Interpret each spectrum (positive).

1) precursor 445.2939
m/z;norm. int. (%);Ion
445.292;100;C25H42NaO5+ precursor
385.273;10;
386.277;6;
165.091;5;C10H13O2+
83.087;3;C6H11+
303.273;3;
145.100;3;
Result: Ion formula probably C25H42NaO5+. (p = 0.50). Observed at 550 s.

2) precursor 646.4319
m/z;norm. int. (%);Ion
646.433;100;C35H61NNaO8+ precursor
280.155;15;C15H22NO4+
586.409;15;
262.144;12;
234.148;10;
414.262;7;C23H37NNaO4+
216.139;7;C14H18NO+
587.413;7;
643.473;7;
474.282;6;C25H41NNaO6+
244.134;6;C15H18NO2+
644.414;5;
298.159;5;
644.446;5;
235.149;4;
590.399;4;
Result: Likely formula C35H61NO8 ([M+Na]+, ion C35H61NNaO8+). A better scan would help confirm this. (p = 0.71). Observed at 579 s.

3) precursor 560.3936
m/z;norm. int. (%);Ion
560.393;100;C31H55NNaO6+ precursor
448.267;18;C23H39NNaO6+
500.374;15;
236.128;9;
388.247;8;C21H35NNaO4+
501.375;6;
254.139;5;C13H20NO4+
449.269;4;
216.100;3;
190.119;3;C10H17NNaO+
276.121;3;
558.375;2;
502.378;2;
336.144;2;C15H23NNaO6+
218.117;2;
237.130;2;
208.133;1;C12H18NO2+
305.171;1;
557.452;1;
498.350;1;C29H49NNaO4+
389.246;1;
163.112;1;C11H15O+
217.106;1;
Result: Likely formula C31H55NO6 ([M+Na]+, ion C31H55NNaO6+). (p = 0.85). Observed at 580 s.

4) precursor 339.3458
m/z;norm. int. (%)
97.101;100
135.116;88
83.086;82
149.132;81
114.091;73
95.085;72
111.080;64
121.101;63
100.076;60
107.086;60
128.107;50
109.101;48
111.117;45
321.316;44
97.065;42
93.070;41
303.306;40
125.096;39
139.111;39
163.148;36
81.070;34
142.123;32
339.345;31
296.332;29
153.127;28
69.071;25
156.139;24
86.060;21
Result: Fragments with one fitting formula: 111.117 C8H15+, 97.101 C7H13+, 86.060 C4H8NO+, 83.086 C6H11+, 69.071 C5H9+. Ranked ion formulas (unconfirmed): C20H43N4+ (96% of fragment height). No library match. Observed at 581 s.

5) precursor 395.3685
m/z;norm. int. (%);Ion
145.101;100;C11H13+
159.117;87;C12H15+
395.369;64;C29H47+ precursor
147.117;64;C11H15+
133.101;64;C10H13+
131.085;35;C10H11+
109.101;34;C8H13+
173.133;31;C13H17+
95.085;29;C7H11+
119.086;28;C9H11+
157.101;28;C12H13+
213.163;26;C16H21+
105.070;24;C8H9+
107.085;24;C8H11+
199.148;23;C15H19+
117.071;22;C9H9+
161.132;21;C12H17+
143.083;19;
135.116;18;C10H15+
160.121;18;
81.072;16;
185.133;15;C14H17+
123.113;13;
187.147;12;C14H19+
175.149;12;C13H19+
149.129;12;
97.100;12;C7H13+
137.132;11;C10H17+
Result: Likely formula C29H50O2 ([M+H-2H2O]+, ion C29H47+). (p = 0.89). Observed at 584 s.

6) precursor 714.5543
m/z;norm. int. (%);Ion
262.253;100;C18H32N+
516.480;24;C34H62NO2+
263.256;22;
534.492;21;C34H64NO3+
280.261;12;C18H34NO+
671.521;12;
672.016;11;
250.253;9;C17H32N+
517.483;8;
504.475;8;C33H62NO2+
673.012;8;
672.516;7;
696.542;7;C40H74NO8+
233.228;7;C17H29+
429.373;6;
518.487;6;
711.539;6;
680.524;6;
535.501;6;
673.515;5;
682.019;5;
245.226;4;C18H29+
697.540;4;
519.495;4;
681.523;3;
272.254;3;
681.021;3;
413.283;3;
Result: A weak lead: HexCer 34:2;O3, C40H75NO9, [M+H]+. (p = 0.51). Observed at 593 s.

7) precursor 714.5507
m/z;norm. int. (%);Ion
262.252;100;C18H32N+
516.478;30;C34H62NO2+
263.255;21;
534.491;18;C34H64NO3+
280.263;13;C18H34NO+
250.255;11;C17H32N+
517.486;9;C31H65O5+
696.540;8;C40H74NO8+
504.485;8;
711.521;8;
535.490;7;C38H63O+
413.288;7;C23H41O6+
245.229;6;C18H29+
272.263;5;
518.491;4;
619.529;4;
233.225;3;
281.273;3;
135.114;3;
697.548;3;
254.250;3;
712.547;3;
264.260;3;
519.518;3;
577.524;3;
368.325;3;
105.070;3;
694.583;2;
Result: A weak lead: HexCer 34:2;O3, C40H75NO9, [M+H]+. (p = 0.52). Observed at 595 s.

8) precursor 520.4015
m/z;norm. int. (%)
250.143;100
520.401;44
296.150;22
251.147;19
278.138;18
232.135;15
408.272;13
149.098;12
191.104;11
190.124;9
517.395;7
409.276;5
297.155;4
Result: Ranked ion formulas (unconfirmed): C31H54NO5+ (81% of fragment height). If C31H54NO5+: assigned ions: 408.272 C23H38NO5+, 296.150 C15H22NO5+, 278.138 C15H20NO4+, 250.143 C14H20NO3+, 232.135 C14H18NO2+, 191.104 C12H15O2+, 190.124 C12H16NO+, 149.098 C10H13O+. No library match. Observed at 603 s.

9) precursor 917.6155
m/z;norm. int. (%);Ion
471.238;100;C27H35O7+
527.301;95;C31H43O7+
415.175;73;C23H27O7+
528.305;39;
416.178;33;
472.244;33;
637.302;25;C36H45O10+
563.226;24;C32H35O9+
581.240;24;C32H37O10+
731.420;18;C44H59O9+
675.358;16;C40H51O9+
619.290;16;C36H43O9+
693.367;15;C40H53O10+
582.240;11;
638.307;11;
219.173;10;C15H23O+
259.168;10;C17H23O2+
676.358;8;
583.369;8;C35H51O7+
149.061;7;C9H9O2+
732.425;7;
497.329;6;
564.228;6;
620.293;6;
473.252;5;
205.122;5;C13H17O2+
733.420;4;
529.318;4;C31H45O7+
Result: [M+H]+ of C56H84O10; best candidate, uncertain: CC(C)(C)c1cc(CCC(=O)OCC(CO)(COC(=O)CCc2cc(C(C)(C)C)c(O)c(C(C)(C)C)c2)COC(=O)CCc2cc(C(C)(C)C)c(O)c(C(C)(C)C)c2)cc(C(C)(C)C)c1O. A better scan would help confirm this. (p = 0.60). Observed at 607 s.
Chance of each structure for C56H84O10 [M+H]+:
60% CC(C)(C)c1cc(CCC(=O)OCC(CO)(COC(=O)CCc2cc(C(C)(C)C)c(O)c(C(C)(C)C)c2)COC(=O)CCc2cc(C(C)(C)C)c(O)c(C(C)(C)C)c2)cc(C(C)(C)C)c1O
40% other

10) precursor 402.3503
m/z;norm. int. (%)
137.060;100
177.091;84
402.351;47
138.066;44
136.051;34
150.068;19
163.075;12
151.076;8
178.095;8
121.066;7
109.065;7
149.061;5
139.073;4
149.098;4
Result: Ranked ion formulas (unconfirmed): C25H44N3O+ (83% of fragment height); C23H49NO2P+ (91% of fragment height). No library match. Observed at 634 s.

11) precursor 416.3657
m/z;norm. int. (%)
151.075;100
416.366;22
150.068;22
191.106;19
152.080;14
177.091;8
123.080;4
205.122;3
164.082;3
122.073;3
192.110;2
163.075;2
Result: Ranked ion formulas (unconfirmed): C26H46N3O+ (86% of fragment height). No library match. Observed at 646 s.

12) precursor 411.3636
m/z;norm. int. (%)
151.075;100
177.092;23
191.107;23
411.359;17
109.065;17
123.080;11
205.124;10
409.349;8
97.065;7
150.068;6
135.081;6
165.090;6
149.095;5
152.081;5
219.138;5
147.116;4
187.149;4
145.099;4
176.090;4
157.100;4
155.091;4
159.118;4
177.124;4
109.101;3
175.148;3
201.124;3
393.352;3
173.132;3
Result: Ion formula probably C29H47O+. A better scan would help confirm this. Much of the strong signal is not assigned to this ion. Observed at 647 s.

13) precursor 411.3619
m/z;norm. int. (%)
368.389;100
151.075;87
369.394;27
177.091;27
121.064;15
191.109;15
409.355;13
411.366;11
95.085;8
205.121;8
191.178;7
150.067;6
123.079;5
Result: Ion formula probably C29H47O+. A better scan would help confirm this. Much of the strong signal is not assigned to this ion. Observed at 650 s.

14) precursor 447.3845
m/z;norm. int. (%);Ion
165.090;100;C10H13O2+
135.080;57;C9H11O+
163.075;50;C10H11O2+
429.370;19;C29H49O2+
166.095;18;
107.085;13;C8H11+
181.087;12;C10H13O3+
164.079;8;
191.106;8;C12H15O2+
149.096;7;C10H13O+
177.092;7;C11H13O2+
139.073;6;
401.382;5;
137.094;5;C9H13O+
205.119;5;
430.379;4;
219.137;4;C14H19O2+
163.111;3;
431.379;3;
225.039;3;
140.079;3;
153.090;3;
149.043;3;
177.126;3;
136.087;3;
149.133;3;
387.368;3;
Result: Likely formula C29H50O3 ([M+H]+, ion C29H51O3+). Likely class: Prenol lipids. (p = 0.86). Observed at 653 s.
Chance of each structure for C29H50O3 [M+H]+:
50% Tocopherylquinone, CC1=C(C)C(=O)C(CCC(C)(O)CCCC(C)CCCC(C)CCCC(C)C)=C(C)C1=O
6% CC1=C(C)C(=O)C2(CCC(C)CCCC(C)CCCC(C)CCCC(C)C)OC2(C)C1=O
6% CC1=C(C)C2=C(CCC(C)(CCCC(C)CCCC(C)CCCC(C)C)O2)C(C)(O)C1=O
5% Cc1c(O)c(C)c2c(c1CO)OC(C)(CCCC(C)CCCC(C)CCCC(C)C)CC2
4% CC1=C(C)C(C)(O)C(=O)C2=C1OC(C)(CCCC(C)CCCC(C)CCCC(C)C)CC2
29% other

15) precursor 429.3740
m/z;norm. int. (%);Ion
165.091;100;C10H13O2+
369.352;72;C27H45+
203.107;64;C13H15O2+
147.118;33;C11H15+
161.132;27;C12H17+
370.359;23;
387.363;22;C27H47O+
135.118;21;C10H15+
205.122;21;C13H17O2+
191.106;21;C12H15O2+
219.138;20;C14H19O2+
167.070;20;
163.111;19;C11H15O+
429.376;18;C29H49O2+ precursor
109.101;17;C8H13+
149.133;15;C11H17+
177.091;15;C11H13O2+
203.181;15;C15H23+
204.109;14;
175.147;13;C13H19+
201.163;13;C15H21+
162.134;12;
133.100;12;C10H13+
243.212;11;C18H27+
189.161;10;
159.116;10;C12H15+
123.117;10;C9H15+
119.086;10;C9H11+
Result: Ion formula probably C29H49O2+. (p = 0.64). Observed at 657 s.

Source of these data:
Sample origin: Homo sapiens
Mass spectrometer: maXis
Study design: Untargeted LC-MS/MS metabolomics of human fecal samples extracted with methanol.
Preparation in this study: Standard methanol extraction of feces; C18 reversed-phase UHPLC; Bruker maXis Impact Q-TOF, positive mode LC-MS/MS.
Extract: methanol
Material: feces
Method: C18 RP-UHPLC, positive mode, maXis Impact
Data set: DDW fecal samples
MassIVE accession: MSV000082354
